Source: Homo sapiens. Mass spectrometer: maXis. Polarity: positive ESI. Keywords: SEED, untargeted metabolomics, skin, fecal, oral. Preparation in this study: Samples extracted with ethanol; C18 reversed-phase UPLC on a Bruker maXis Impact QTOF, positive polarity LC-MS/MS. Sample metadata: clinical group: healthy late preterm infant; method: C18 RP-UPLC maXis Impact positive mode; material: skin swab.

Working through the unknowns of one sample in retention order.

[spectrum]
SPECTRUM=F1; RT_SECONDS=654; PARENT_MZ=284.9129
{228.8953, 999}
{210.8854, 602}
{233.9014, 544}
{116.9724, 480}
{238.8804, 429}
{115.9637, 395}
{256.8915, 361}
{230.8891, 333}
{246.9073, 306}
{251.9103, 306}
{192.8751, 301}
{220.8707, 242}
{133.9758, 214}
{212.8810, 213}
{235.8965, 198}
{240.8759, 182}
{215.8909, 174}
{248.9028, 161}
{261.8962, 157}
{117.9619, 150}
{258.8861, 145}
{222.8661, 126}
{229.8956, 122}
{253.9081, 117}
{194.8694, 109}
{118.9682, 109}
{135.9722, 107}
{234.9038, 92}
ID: Likely inorganic or metal-containing ion. (p = 0.80)

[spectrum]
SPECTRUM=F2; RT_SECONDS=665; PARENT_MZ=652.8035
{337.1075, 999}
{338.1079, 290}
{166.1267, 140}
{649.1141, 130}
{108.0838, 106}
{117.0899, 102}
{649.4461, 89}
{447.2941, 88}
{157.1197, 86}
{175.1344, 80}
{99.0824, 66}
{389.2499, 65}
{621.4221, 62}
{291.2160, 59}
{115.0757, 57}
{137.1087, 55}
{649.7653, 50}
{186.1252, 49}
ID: Fragments with one fitting formula: 137.1087 C8H13N2+, 99.0824 C6H11O+. Formula: undetermined. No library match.

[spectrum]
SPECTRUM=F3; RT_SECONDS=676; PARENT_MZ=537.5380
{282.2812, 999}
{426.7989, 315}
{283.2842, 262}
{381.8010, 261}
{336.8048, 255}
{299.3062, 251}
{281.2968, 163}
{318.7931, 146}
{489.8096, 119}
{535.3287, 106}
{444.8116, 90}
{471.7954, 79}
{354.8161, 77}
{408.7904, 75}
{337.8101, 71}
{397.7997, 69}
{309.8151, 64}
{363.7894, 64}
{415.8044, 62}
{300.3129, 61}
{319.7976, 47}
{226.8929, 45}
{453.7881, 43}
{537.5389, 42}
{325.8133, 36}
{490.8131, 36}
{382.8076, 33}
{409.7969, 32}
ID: [M+H]+ of C34H68N2O2; a weak lead is N-[2-(hexadecanoylamino)ethyl]hexadecanamide, CCCCCCCCCCCCCCCC(=O)NCCNC(=O)CCCCCCCCCCCCCCC or something close to it.

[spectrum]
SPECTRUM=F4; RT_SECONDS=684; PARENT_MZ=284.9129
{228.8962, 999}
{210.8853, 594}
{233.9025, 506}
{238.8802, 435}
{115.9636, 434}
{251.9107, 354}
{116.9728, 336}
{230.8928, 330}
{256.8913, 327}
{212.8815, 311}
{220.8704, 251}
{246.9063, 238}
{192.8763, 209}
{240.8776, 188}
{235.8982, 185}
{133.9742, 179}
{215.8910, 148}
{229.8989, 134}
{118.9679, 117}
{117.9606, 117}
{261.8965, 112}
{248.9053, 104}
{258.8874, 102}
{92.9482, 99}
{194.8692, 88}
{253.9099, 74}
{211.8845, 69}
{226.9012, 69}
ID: Likely inorganic or metal-containing ion. (p = 0.80)

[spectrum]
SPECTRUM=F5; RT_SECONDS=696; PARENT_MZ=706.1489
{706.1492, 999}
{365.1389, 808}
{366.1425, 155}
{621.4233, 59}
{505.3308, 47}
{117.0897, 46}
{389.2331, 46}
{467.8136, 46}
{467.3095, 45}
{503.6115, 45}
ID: Ranked ion formulas (unconfirmed): C27H32NO21+ 0.15. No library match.

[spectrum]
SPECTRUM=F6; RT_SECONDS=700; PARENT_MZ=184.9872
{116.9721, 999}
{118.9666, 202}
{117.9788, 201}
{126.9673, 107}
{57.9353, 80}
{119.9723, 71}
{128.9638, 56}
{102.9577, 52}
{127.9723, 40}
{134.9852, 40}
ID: Likely inorganic or metal-containing ion. (p = 0.80)

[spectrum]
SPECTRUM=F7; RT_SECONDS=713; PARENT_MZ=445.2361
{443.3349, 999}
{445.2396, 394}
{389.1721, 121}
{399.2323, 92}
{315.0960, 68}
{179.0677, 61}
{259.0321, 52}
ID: Best ion formula, uncertain: C20H39NaO7P+. Much of the strong signal is not assigned to this ion.

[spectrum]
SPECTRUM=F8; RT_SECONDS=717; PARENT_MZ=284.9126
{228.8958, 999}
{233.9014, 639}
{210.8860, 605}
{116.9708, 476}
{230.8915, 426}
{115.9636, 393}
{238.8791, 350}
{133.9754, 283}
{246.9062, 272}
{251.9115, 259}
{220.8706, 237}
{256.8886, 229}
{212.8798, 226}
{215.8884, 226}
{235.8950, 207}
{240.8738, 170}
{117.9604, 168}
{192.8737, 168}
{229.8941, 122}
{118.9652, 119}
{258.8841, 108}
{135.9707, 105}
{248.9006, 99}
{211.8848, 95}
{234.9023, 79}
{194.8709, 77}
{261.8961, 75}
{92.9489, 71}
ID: Likely inorganic or metal-containing ion. (p = 0.80)

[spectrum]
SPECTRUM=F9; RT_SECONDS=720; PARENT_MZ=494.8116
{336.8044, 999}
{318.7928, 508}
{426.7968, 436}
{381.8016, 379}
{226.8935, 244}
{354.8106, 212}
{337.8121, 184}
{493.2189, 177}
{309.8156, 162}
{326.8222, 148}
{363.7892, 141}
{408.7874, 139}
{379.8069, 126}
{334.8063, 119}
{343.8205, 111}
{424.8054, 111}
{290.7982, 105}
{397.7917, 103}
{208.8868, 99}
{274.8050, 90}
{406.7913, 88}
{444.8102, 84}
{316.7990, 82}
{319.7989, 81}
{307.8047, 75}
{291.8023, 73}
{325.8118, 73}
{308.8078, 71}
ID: Likely inorganic or metal-containing ion. (p = 0.80)

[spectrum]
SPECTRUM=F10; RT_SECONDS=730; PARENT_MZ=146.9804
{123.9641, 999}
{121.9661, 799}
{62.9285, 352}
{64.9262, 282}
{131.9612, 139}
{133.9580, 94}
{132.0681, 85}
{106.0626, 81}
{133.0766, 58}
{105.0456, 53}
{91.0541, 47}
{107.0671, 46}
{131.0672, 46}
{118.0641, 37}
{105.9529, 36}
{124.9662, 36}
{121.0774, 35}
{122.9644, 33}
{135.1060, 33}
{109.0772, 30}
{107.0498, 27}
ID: Likely inorganic or metal-containing ion. (p = 0.80)

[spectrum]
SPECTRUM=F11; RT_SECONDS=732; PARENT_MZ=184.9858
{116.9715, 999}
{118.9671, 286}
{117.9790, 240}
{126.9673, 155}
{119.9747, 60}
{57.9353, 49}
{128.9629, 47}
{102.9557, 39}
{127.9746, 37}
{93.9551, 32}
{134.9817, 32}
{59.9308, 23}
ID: Likely inorganic or metal-containing ion. (p = 0.80)

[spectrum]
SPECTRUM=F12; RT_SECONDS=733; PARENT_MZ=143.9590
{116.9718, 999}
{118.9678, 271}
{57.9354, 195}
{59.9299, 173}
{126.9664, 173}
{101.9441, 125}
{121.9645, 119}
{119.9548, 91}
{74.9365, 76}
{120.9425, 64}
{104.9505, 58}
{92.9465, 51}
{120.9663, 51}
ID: Likely inorganic or metal-containing ion. (p = 0.80)

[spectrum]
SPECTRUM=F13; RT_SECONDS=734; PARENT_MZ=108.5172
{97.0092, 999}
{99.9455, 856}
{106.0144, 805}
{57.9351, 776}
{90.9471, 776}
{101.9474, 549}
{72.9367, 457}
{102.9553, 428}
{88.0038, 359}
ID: Likely inorganic or metal-containing ion. A better scan would help confirm this. (p = 0.75)

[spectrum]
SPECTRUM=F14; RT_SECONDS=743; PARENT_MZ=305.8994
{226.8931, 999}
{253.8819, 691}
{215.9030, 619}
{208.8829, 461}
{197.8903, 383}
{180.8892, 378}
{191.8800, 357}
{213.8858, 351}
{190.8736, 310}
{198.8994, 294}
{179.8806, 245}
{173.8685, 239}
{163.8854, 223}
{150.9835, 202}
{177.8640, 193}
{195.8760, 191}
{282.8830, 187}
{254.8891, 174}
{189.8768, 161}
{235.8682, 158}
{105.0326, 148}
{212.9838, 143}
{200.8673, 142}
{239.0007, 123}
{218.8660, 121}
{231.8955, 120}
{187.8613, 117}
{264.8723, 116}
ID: Likely inorganic or metal-containing ion. (p = 0.80)

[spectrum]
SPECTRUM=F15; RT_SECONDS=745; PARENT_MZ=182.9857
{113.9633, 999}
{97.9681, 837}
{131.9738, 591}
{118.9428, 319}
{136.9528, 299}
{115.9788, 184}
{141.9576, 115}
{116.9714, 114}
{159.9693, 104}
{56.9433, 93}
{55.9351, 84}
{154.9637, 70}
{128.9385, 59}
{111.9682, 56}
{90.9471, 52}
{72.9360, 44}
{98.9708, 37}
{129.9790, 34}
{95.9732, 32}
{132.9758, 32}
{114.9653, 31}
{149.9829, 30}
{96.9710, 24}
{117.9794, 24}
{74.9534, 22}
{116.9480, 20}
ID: Likely inorganic or metal-containing ion. (p = 0.80)

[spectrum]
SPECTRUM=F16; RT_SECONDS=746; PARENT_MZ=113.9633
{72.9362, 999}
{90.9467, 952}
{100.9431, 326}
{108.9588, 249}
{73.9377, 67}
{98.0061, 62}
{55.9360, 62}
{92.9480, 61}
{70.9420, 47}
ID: Likely inorganic or metal-containing ion. (p = 0.80)

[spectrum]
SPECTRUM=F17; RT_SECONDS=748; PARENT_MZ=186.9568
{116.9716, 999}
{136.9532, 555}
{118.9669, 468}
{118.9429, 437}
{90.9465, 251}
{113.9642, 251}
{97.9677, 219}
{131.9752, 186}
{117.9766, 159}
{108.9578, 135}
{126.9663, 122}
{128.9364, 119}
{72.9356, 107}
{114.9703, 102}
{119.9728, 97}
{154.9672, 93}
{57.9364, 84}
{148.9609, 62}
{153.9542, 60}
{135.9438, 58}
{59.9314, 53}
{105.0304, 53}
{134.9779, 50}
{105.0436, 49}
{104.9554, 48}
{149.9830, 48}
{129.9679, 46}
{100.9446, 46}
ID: Likely inorganic or metal-containing ion. (p = 0.80)

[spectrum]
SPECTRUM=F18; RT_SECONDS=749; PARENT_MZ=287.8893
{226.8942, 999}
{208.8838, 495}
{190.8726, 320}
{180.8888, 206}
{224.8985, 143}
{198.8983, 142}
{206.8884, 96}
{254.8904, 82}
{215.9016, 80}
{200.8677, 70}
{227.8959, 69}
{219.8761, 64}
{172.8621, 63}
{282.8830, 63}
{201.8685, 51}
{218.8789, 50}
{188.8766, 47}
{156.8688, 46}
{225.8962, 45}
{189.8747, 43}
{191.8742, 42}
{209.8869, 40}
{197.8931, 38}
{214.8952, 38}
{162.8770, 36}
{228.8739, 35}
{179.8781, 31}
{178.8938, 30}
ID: Likely inorganic or metal-containing ion. (p = 0.80)
